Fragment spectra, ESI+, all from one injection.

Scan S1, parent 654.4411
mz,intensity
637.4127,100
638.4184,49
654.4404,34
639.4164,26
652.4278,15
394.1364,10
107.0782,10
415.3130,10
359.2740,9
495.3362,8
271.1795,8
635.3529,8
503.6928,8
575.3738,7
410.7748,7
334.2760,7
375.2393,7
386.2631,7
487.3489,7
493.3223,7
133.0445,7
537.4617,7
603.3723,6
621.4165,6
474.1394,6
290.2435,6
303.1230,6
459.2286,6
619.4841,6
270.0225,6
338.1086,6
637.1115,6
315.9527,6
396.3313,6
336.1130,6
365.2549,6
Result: Ranked ion formulas (unconfirmed): C38H60N3O6+ (79% of fragment height). Precursor loses NH3 to 637.4127. It comes off at 24.6 min.

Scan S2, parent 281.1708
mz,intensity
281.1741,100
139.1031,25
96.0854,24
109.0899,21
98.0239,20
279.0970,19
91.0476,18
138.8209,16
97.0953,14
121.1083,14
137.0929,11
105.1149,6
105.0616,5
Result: Fragments with one fitting formula: 105.1149 C3H13N4+. It comes off at 24.7 min.

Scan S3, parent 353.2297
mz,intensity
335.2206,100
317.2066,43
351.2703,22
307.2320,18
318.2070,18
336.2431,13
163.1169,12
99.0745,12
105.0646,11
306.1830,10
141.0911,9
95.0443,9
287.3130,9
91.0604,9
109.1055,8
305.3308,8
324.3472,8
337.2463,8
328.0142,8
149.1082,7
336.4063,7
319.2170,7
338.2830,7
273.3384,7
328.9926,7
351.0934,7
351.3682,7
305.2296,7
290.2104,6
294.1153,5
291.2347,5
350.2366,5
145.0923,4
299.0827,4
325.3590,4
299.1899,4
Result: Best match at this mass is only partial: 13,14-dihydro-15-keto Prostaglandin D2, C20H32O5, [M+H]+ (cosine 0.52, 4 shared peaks). Precursor loses 2 H2O to 317.2066. It comes off at 24.8 min.

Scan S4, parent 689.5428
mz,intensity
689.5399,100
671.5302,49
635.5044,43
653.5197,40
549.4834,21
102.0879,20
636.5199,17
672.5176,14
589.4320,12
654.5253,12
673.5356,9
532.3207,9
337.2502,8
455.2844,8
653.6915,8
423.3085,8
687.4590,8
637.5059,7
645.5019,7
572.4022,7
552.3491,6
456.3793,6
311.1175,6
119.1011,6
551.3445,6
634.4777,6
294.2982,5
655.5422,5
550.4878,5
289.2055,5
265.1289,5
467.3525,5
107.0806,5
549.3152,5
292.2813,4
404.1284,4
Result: Ranked ion formulas (unconfirmed): C36H73N4O8+ (77% of fragment height). Precursor loses NH3 to 672.5176, H2O to 671.5302, 2 H2O to 653.5197, 3 H2O to 635.5044. It comes off at 25.7 min.

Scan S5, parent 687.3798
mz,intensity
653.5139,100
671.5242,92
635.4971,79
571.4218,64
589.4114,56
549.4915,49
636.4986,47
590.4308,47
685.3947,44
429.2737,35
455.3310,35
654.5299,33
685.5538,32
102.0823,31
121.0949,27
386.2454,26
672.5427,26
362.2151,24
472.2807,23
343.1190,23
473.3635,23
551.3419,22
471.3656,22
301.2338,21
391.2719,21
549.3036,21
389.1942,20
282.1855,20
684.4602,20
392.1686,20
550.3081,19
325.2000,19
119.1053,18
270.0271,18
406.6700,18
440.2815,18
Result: Fragments with one fitting formula: 121.0949 C4H13N2O2+, 119.1053 C6H15O2+. It comes off at 25.8 min.

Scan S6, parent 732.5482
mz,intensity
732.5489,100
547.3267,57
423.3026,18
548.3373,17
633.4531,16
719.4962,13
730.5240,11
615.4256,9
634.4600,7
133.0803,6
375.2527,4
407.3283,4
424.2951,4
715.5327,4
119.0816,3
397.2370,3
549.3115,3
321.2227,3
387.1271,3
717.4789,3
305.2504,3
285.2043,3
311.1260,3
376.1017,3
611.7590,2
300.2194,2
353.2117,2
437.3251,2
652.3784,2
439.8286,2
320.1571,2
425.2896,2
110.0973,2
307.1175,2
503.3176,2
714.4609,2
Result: Tentative composition C40H79NO8P+. This scan alone may not settle the call. It comes off at 26.1 min.

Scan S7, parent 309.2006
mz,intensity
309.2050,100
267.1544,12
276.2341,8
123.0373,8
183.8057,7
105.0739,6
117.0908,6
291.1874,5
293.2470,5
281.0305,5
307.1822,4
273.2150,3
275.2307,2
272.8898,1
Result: Precursor loses H2O to 291.1874, C3H6 to 267.1544. It comes off at 26.8 min.

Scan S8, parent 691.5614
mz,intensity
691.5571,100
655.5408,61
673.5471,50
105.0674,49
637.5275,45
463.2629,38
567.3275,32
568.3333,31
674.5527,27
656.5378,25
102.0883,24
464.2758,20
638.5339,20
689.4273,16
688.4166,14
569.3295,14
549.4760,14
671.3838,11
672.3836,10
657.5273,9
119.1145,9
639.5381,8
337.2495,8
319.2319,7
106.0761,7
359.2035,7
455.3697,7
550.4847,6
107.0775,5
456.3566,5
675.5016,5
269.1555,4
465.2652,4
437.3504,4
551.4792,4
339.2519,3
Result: Precursor loses H2O to 673.5471, 2 H2O to 655.5408, 3 H2O to 637.5275. It comes off at 27.4 min.

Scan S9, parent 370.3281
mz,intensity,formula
368.4203,100,
106.0843,97,C4H12NO2+
370.3281,61,precursor
309.2768,41,C20H37O2+
352.3159,12,C22H42NO2+
329.1752,5,
88.0707,4,
95.0848,3,
107.0905,3,
368.2505,3,
310.2826,3,
Result: Composition C22H44NO3+; not identified further. Estimated probability 1.00. It comes off at 27.7 min.

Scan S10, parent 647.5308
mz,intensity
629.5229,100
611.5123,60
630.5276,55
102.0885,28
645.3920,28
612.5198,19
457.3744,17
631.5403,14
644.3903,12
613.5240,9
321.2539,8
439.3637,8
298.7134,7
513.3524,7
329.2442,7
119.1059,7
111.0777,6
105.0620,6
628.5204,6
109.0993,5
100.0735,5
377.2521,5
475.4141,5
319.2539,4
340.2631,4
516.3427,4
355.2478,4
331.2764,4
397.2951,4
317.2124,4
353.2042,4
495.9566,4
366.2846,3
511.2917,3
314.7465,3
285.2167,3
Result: Ranked ion formulas (unconfirmed): C39H71N2O5+ (70% of fragment height). Top candidate: [M+H]+ of C39H70N2O5. Under C39H71N2O5+: main product ions: 629.5229 C39H69N2O4+, 611.5123 C39H67N2O3+, 475.4141 C31H55O3+, 457.3744 C29H49N2O2+, 355.2478 C20H35O5+, 340.2631 C23H34NO+, 319.2539 C16H35N2O4+, 119.1059 C6H15O2+, 109.0993 C8H13+, 100.0735 C5H10NO+. It comes off at 28.1 min.

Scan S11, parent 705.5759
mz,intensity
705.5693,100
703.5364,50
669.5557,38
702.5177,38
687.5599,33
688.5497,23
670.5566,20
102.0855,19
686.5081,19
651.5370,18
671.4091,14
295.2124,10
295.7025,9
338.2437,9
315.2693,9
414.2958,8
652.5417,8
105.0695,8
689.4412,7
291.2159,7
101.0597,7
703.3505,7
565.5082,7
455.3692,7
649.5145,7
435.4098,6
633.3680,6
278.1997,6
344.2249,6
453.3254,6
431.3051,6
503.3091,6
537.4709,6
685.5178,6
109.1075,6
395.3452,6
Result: Precursor loses NH3 to 688.5497, H2O to 687.5599, 2 H2O to 669.5557, 3 H2O to 651.5370. It comes off at 28.5 min.

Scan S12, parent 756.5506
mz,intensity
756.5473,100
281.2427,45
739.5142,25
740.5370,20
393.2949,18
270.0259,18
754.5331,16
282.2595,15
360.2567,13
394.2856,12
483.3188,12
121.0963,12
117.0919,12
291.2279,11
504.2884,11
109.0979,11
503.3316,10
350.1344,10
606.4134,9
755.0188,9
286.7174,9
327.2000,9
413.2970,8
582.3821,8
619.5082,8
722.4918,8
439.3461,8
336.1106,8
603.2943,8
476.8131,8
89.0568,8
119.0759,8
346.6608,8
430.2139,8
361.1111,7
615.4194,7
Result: Precursor loses NH3 to 739.5142. It comes off at 29.0 min.

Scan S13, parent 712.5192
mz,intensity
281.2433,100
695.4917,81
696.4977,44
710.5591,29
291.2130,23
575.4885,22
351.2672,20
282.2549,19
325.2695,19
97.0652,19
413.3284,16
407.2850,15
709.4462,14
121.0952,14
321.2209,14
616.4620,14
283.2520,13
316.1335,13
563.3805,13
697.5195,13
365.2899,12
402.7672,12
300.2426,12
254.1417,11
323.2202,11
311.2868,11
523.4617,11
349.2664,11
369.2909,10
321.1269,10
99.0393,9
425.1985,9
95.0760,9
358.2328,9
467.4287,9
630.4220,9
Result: Ranked ion formulas (unconfirmed): C43H70NO7+ (83% of fragment height); C42H70N3O6+ (87% of fragment height). Precursor loses NH3 to 695.4917. Fragments with one fitting formula: 121.0952 C4H13N2O2+. It comes off at 29.1 min.

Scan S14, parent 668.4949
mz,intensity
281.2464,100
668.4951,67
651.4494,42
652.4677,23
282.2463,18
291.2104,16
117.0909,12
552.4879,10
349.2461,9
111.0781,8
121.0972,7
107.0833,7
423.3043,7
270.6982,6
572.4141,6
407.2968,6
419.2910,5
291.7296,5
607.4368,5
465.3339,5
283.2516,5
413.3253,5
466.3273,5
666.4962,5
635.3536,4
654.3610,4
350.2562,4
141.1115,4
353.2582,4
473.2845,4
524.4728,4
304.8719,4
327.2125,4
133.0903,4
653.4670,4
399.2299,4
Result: Ranked ion formulas (unconfirmed): C36H72NNaO6P+ (93% of fragment height). It comes off at 29.1 min.

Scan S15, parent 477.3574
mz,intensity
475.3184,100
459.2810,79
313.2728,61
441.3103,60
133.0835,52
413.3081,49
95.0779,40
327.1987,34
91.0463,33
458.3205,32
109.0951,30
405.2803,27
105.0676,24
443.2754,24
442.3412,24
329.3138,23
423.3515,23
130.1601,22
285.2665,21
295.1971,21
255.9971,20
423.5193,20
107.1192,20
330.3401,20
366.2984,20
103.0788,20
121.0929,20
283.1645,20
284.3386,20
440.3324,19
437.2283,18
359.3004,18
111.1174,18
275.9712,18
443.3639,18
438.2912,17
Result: Precursor loses H2S to 443.3639. Fragments with one fitting formula: 130.1601 C8H20N+, 111.1174 C8H15+. It comes off at 29.5 min.

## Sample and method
Source: Streptomyces fradiae
MS platform: micrOTOF-Q II
Preparation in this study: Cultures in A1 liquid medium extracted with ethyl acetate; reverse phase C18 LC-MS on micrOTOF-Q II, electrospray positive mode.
Insecticidal activity class: A
Material: bacterial culture extract
Medium: A1 liquid medium
Method: C18 reverse phase, ESI positive, micrOTOF-Q II
Extract: ethyl acetate
Project: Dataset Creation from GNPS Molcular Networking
